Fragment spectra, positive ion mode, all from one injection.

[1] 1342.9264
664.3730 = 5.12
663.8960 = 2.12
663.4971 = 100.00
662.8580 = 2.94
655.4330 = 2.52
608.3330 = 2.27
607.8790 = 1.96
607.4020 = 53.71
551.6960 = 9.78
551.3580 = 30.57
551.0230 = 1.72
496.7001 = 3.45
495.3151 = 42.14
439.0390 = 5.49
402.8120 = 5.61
The ion is C84H130NO8P2+. This ion alone may not settle the call. Much of the strong signal is not assigned to this ion. Observed at 13.2 min.

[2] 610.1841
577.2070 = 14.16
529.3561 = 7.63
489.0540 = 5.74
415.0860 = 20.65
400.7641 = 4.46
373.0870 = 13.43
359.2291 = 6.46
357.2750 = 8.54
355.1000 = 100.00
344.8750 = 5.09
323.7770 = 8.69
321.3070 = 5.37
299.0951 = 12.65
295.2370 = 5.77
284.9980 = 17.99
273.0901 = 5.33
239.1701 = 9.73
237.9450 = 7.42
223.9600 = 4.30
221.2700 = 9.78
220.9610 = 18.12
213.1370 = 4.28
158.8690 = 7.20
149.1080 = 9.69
Reads as siloxane background ion. This scan alone may not settle the call. Estimated probability 0.93. Observed at 13.3 min.

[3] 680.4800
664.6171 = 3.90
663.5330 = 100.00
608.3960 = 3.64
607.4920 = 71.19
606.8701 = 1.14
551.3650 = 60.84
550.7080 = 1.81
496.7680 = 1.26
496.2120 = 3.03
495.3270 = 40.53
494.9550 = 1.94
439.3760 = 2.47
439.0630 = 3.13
The ion is C42H67NO4P+. This ion alone may not settle the call. Observed at 13.3 min.

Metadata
Source: Komagataella phaffii
Acquired on: Orbitrap ID-X
Method: reverse phase, positive mode, MSn (MS3) on Orbitrap ID-X
Material: yeast cells
Data set: Komagataella phaffii lipids RP IDX
